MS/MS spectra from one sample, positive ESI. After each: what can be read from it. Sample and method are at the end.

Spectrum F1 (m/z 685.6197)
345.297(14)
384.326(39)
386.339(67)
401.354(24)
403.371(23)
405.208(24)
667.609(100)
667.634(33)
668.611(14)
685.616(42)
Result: Likely formula C44H80N2O3 ([M+H]+, ion C44H81N2O3+). Confidence 0.83. Retention time: 8.6 min.
Structure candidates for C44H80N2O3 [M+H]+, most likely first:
CCCCCCCCCCCCCCCCCC(=O)NCc1cccc(CNC(=O)CCCCCCCCCCC(O)CCCCCC)c1: 0.22
CCCCCCCCCCCCCCCCCC(=O)NCc1cccc(CNC(=O)CCCCCCCCCCCCCCCCCO)c1 (in silico): 0.03
other: 0.75
Peaks:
384.326: C26H42NO+
386.339: C26H44NO+
401.354: C26H45N2O+
403.371: C26H47N2O+
667.609: C44H79N2O2+ (H2O lost)
685.616: C44H81N2O3+ (precursor)

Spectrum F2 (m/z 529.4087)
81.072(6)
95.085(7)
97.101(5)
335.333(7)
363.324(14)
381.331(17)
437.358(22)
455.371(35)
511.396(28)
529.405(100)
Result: Likely formula C30H56O7 ([M+H]+, ion C30H57O7+). Confidence 0.77. Retention time: 8.5 min.
Peaks:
95.085: C7H11+
97.101: C7H13+
335.333: C23H43O+ (C7H14O6 lost)
363.324: C24H43O2+ (C6H14O5 lost)
455.371: C27H51O5+ (C3H6O2 lost)
511.396: C30H55O6+ (H2O lost)
529.405: C30H57O7+ (precursor)

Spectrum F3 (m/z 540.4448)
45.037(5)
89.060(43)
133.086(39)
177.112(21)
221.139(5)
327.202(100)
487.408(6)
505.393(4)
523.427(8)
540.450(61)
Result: [M+NH4]+ of C28H58O8; a weak lead is CCCCCCCCCCCCCCOCCOCCOCCOCCOCCOCCOCCO or something close to it. Confidence 0.58. Retention time: 8.6 min.
Structure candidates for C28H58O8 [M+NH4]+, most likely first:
CCCCCCCCCCCCCCOCCOCCOCCOCCOCCOCCOCCO: 0.58
other: 0.42
Peaks:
327.202: C14H31O8+
540.450: C28H62NO8+ (precursor)

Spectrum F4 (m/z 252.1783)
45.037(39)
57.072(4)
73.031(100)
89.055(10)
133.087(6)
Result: Ion formula probably C11H26NO5+. This ion alone may not settle the call. Some main peaks are unassigned, so the spectrum may be mixed. Retention time: 8.6 min.

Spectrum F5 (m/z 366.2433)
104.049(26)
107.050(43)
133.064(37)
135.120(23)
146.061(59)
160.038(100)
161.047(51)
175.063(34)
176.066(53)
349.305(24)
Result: Likely formula C24H31NO2 ([M+H]+, ion C24H32NO2+). Confidence 0.84. Retention time: 8.6 min.
Peaks:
104.049: C7H6N+
107.050: C7H7O+
133.064: C9H9O+
146.061: C9H8NO+
160.038: C9H6NO2+

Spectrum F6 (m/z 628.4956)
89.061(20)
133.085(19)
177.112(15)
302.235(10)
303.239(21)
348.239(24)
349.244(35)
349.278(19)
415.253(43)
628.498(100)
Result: Ion formula probably C32H70NO10+. This scan alone may not settle the call. Confidence 0.70. Retention time: 8.5 min.
Peaks:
89.061: C4H9O2+
133.085: C6H13O3+
177.112: C8H17O4+
302.235: C16H32NO4+
415.253: C18H39O10+
628.498: C32H70NO10+ (precursor)

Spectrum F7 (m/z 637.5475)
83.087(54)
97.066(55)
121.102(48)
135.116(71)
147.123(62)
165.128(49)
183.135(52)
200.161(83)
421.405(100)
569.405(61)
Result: Ion formula probably C38H73N2O5+. This scan alone may not settle the call. Retention time: 8.5 min.

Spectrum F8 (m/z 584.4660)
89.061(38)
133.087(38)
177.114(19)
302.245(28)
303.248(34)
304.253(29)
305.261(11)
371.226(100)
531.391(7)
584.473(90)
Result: [M+NH4]+ of C30H62O9; a weak lead is CCCCCCCCCCCCCCOCCOCCOCCOCCOCCOCCOCCOCCO or something close to it. Confidence 0.51. Retention time: 8.5 min.
Structure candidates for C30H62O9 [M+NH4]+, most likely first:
CCCCCCCCCCCCCCOCCOCCOCCOCCOCCOCCOCCOCCO: 0.35
CCCCCCCCCCCCC(C)OCCOCCOCCOCCOCCOCCOCCOCCO (in silico): 0.05
other: 0.60
Peaks:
89.061: C4H9O2+
133.087: C6H13O3+
177.114: C8H17O4+
371.226: C16H35O9+
584.473: C30H66NO9+ (precursor)

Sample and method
Source given for the study: unidentified soil organisms
Instrument: TripleTOF 5600
Study design: Untargeted metabolomics of soil samples was used to study how soil metabolites change under different nitrogen deposition conditions.
Material: soil
Method: positive mode, TripleTOF 5600
Dataset: Nitrogen deposition soil samples
